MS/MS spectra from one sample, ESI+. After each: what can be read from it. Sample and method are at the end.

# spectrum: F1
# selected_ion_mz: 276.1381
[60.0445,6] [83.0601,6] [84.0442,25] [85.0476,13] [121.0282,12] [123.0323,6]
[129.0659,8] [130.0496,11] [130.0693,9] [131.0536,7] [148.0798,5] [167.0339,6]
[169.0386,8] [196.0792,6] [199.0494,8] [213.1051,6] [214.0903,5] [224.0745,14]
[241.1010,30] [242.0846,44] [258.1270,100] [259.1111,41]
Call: Mass differences fit NH3 to 259.1111, H2O to 258.1270, H2O + NH3 to 241.1010. By mass alone: 130.0496 C5H8NO3+, 129.0659 C5H9N2O2+, 84.0442 C4H6NO+, 83.0601 C4H7N2+, 60.0445 C2H6NO+. Commonly read as 84.0442 (glutamate or glutamine fragment), though other structures fit. Ranked ion formulas (unconfirmed): C11H22N3O3S+ (score 0.24, explains 60%). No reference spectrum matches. It comes off at 1.7 min.

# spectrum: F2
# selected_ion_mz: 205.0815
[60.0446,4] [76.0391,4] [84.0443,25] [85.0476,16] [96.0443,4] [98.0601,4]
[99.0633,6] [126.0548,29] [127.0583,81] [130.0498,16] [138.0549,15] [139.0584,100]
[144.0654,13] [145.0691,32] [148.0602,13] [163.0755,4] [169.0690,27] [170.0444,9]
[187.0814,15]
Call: The ion is C7H13N2O5+. This scan alone may not settle the call. Some main peaks are unassigned, so the spectrum may be mixed. It comes off at 1.9 min.

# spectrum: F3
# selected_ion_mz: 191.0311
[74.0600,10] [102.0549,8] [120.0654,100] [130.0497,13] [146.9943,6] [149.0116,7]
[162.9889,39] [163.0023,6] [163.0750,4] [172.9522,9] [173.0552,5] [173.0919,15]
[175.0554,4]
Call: The ion is C8H8NaO4+. Another ion of the same compound would help confirm this. Some main peaks are unassigned, so the spectrum may be mixed. It comes off at 1.8 min.

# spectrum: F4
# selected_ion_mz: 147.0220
[60.0810,15] [61.0844,10] [84.0443,13](C4H6NO+ (loss of HNOS)) [84.0806,5] [87.0439,18](C4H7O2+ (loss of N2S)) [88.0473,24]
[101.0167,100](C3H5N2S+ (loss of CH2O2)) [128.9505,4] [130.0497,14] [130.0863,4] [147.0221,54](C4H7N2O2S+ precursor)
Call: Ion formula probably C4H7N2O2S+. It comes off at 1.9 min.
Ranked candidates for C4H6N2O2S [M+H]+: 0.34 2-Aminothiazoline-4-carboxylic acid, NC1=NC(C(=O)O)CS1 | 0.66 something else

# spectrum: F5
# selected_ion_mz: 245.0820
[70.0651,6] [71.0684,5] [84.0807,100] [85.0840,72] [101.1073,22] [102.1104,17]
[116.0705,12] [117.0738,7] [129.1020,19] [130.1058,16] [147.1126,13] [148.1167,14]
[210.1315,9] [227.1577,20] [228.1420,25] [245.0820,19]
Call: By mass alone: 101.1073 C5H13N2+. Formula: undetermined. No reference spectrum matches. It comes off at 1.9 min.

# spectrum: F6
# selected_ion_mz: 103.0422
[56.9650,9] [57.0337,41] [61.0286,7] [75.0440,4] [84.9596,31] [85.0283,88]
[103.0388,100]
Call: Formula: undetermined. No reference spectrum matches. It comes off at 1.9 min.

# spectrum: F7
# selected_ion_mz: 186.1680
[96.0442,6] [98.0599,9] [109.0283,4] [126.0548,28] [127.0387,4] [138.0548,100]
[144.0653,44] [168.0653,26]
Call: The ion is C10H21N2O+. What was isolated is the M+1 isotope of that ion. It comes off at 1.8 min.

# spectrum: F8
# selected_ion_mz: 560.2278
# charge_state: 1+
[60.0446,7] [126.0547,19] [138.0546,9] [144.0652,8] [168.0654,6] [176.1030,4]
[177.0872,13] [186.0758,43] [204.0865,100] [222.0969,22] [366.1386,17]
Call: Ranked ion formulas (unconfirmed): C20H38N3O15+ (score 0.63, explains 91%). If C20H38N3O15+: peaks explained: 366.1386 C14H24NO10+, 222.0969 C8H16NO6+, 204.0865 C8H14NO5+, 186.0758 C8H12NO4+, 177.0872 C6H13N2O4+, 176.1030 C6H14N3O3+, 168.0654 C8H10NO3+, 144.0652 C6H10NO3+, 138.0546 C7H8NO2+, 126.0547 C6H8NO2+, 60.0446 C2H6NO+. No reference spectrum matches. It comes off at 1.7 min.

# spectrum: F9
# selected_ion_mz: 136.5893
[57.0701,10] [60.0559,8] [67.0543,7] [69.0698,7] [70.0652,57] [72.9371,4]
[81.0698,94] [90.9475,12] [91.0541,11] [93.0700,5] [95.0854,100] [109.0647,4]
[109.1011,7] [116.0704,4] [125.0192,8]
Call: Formula: undetermined. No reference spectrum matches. It comes off at 1.8 min.

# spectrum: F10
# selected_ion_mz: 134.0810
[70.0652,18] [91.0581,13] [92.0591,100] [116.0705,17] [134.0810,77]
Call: Ion C5H12NO3+, likely [M+H]+ of C5H11NO3; structure open. Some main peaks are unassigned, so the spectrum may be mixed. It comes off at 1.9 min.

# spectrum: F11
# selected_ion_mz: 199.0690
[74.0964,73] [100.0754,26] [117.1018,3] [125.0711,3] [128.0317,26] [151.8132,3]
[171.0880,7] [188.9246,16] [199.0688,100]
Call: By mass alone: 100.0754 C5H10NO+, 74.0964 C4H12N+. Formula: undetermined. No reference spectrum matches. It comes off at 1.7 min.

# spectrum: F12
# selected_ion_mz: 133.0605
[72.0443,100](C3H6NO+ (loss of CH3NO2)) [72.9372,5] [88.0216,6] [90.0549,36](C3H8NO2+ (loss of HNCO)) [91.0581,62] [105.0032,7]
[105.0698,8]
Call: Ion formula probably C4H9N2O3+. Another ion of the same compound would help confirm this. It comes off at 1.9 min.

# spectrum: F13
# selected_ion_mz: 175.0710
[60.0558,100] [68.0496,6](C4H6N+) [70.0652,82](C4H8N+) [72.0808,6](C4H10N+) [83.0602,5](C4H7N2+ (loss of C2H4O4)) [84.0444,24](C4H6NO+ (loss of C2H5NO3))
[88.0213,6] [111.0554,15](C5H7N2O+ (loss of CH2O2 + H2O)) [112.0868,9] [116.0705,99](C5H10NO2+ (loss of CHNO2)) [129.0656,24](C5H9N2O2+ (loss of CH2O2)) [130.0498,27](C5H8NO3+ (loss of CH3NO))
[130.0976,30] [132.9579,5] [150.9686,6] [157.0608,50](C6H9N2O3+ (loss of H2O)) [157.1084,8] [158.0921,39]
[175.0713,78](C6H11N2O4+ precursor)
Call: The ion is C6H11N2O4+. Class: Carboxylic acids and derivatives. It comes off at 1.9 min.

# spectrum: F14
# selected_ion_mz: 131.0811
[58.0654,72](C3H8N+ (loss of C2H3NO2)) [60.0446,73](C2H6NO+ (loss of C3H5NO)) [68.0496,7](C4H6N+ (loss of CH5NO2)) [70.0288,17](C3H4NO+ (loss of C2H7NO)) [70.0651,30](C4H8N+ (loss of CH3NO2)) [71.0685,9]
[71.9293,8] [72.9370,10] [84.0443,21](C4H6NO+ (loss of CH5NO)) [85.0282,13](C4H5O2+ (loss of CH6N2)) [85.0476,85] [85.0839,5]
[86.0599,56](C4H8NO+ (loss of CH3NO)) [87.0552,100](C3H7N2O+ (loss of C2H4O)) [88.0393,6](C3H6NO2+ (loss of C2H5N)) [89.9398,6] [90.9477,6] [107.9503,13]
[114.0547,8](C5H8NO2+ (loss of NH3)) [125.9608,22] [131.0809,23](C5H11N2O2+ precursor)
Call: Ion C5H11N2O2+, likely [M+H]+ of C5H10N2O2; structure open. It comes off at 1.7 min.

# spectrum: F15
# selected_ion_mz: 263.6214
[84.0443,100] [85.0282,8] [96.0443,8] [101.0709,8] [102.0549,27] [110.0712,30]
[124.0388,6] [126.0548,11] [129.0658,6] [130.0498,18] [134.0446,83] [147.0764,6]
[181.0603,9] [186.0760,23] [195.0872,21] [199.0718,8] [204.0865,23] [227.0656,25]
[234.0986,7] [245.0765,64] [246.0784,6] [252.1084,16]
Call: Formula: undetermined. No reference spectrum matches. It comes off at 1.8 min.

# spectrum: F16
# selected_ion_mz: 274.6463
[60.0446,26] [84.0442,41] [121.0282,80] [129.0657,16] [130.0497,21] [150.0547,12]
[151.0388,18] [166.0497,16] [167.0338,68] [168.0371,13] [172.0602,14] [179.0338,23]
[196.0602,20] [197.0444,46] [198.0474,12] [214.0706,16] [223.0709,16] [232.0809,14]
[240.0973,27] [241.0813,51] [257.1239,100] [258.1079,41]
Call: By mass alone: 60.0446 C2H6NO+. Formula: undetermined. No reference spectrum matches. It comes off at 1.7 min.

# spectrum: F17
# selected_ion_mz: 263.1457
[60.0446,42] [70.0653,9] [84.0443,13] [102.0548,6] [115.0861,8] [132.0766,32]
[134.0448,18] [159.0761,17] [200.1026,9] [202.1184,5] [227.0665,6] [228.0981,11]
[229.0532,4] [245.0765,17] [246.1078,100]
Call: Ion formula probably C8H19N6O4+. This scan alone may not settle the call. It comes off at 1.9 min.

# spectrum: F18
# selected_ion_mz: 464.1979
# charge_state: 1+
[84.0443,10](C4H6NO+) [116.0343,6](C4H6NO3+) [126.0547,62](C6H8NO2+) [133.0606,15](C4H9N2O3+) [138.0546,4](C7H8NO2+) [147.0760,15](C5H11N2O3+)
[185.0556,9](C7H9N2O4+) [199.0713,4](C8H11N2O4+) [202.0823,14](C7H12N3O4+) [204.0867,21] [217.9934,4](C6H4NO8+) [226.0816,18](C9H12N3O4+)
[227.0656,24](C9H11N2O5+) [243.1081,9](C9H15N4O4+) [244.0924,65](C9H14N3O5+) [261.1189,100](C9H17N4O5+) [357.9845,4]
Call: Ion C17H30N5O10+, likely [M+H]+ of C17H29N5O10; structure open. It comes off at 1.8 min.
Ranked candidates for C17H29N5O10 [M+H]+: 0.05 CC(=O)NC1C(NC(=O)CC(N)C(=O)NC(CCC(N)=O)C(=O)O)OC(CO)C(O)C1O (in silico) | 0.04 CC(=O)NC1C(NC(=O)CC(N)C(=O)NCC(=O)NC(C)C(=O)O)OC(CO)C(O)C1O (in silico) | 0.03 CC(=O)NC1C(NC(=O)CC(NC(=O)C(N)CCC(=O)O)C(N)=O)OC(CO)C(O)C1O (in silico) | 0.88 something else

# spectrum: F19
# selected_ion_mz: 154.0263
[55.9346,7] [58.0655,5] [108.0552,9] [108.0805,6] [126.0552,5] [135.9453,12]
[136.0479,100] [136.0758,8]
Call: Ion formula probably C5H9KNO2+. Another ion of the same compound would help confirm this. Some main peaks are unassigned, so the spectrum may be mixed. It comes off at 1.9 min.

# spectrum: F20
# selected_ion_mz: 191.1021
[62.0602,60](C2H8NO+) [74.0599,10](C3H8NO+) [84.0443,11](C4H6NO+) [102.0551,9](C4H8NO2+ (loss of C3H7NO2)) [120.0652,100](C4H10NO3+ (loss of C3H5NO)) [128.0706,19](C6H10NO2+ (loss of CH5NO2))
[130.0498,30](C5H8NO3+ (loss of C2H7NO)) [144.9939,12] [145.0514,6] [145.0997,6] [146.9936,9] [162.9895,36]
[163.0016,9] [167.0227,8] [172.9522,8] [173.0557,20] [173.0918,20](C7H13N2O3+ (loss of H2O)) [174.0764,31](C7H12NO4+ (loss of NH3))
[191.1037,23](C7H15N2O4+ precursor)
Call: Ion C7H15N2O4+, likely [M+H]+ of C7H14N2O4; structure open. It comes off at 1.8 min.
Ranked candidates for C7H14N2O4 [M+H]+: 0.07 2-amino-5-(1-hydroxyethylamino)-5-oxopentanoic acid, CC(O)NC(=O)CCC(N)C(=O)O | 0.04 n5-(2-hydroxyethyl)-l-glutamine, NC(CCC(=O)NCCO)C(=O)O | 0.03 alanyl-threonine, CC(N)C(=O)NC(C(=O)O)C(C)O | 0.86 something else

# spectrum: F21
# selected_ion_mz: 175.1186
[60.0558,5] [68.0495,8](C4H6N+) [70.0651,4](C4H8N+) [83.0602,15](C4H7N2+ (loss of C2H8N2O2)) [84.0443,44](C4H6NO+ (loss of C2H9N3O)) [102.0548,12](C4H8NO2+ (loss of C2H7N3))
[111.0551,38](C5H7N2O+ (loss of CH8N2O)) [114.0547,6](C5H8NO2+ (loss of CH7N3)) [116.0705,6](C5H10NO2+ (loss of CH5N3)) [129.0657,59](C5H9N2O2+ (loss of CH6N2)) [130.0497,64] [139.0500,8]
[157.0606,100] [175.1189,12](C6H15N4O2+ precursor)
Call: The ion is C6H15N4O2+. Class: Carboxylic acids and derivatives. It comes off at 1.8 min.

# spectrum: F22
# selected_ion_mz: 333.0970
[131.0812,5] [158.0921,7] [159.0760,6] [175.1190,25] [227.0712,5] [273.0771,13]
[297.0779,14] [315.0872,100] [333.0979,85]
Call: Mass differences fit H2O to 315.0872, C2H4O2 to 273.0771. By mass alone: 159.0760 C6H11N2O3+, 158.0921 C6H12N3O2+. Ranked ion formulas (unconfirmed): C18H13N4O3+ (score 0.23, explains 56%). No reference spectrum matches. It comes off at 1.8 min.

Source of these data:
Species: Homo sapiens
Preparation in this study: UHPLC-MS/MS on Vanquish with Q-Exactive Orbitrap, positive polarity, data-dependent MS2 with different intensity/exclusion settings (IE0, IE1, IE2); pooled reference materials.
Sample metadata: method: LC-MS/MS positive, data-dependent MS2 setting IE2; material: saliva
Dataset: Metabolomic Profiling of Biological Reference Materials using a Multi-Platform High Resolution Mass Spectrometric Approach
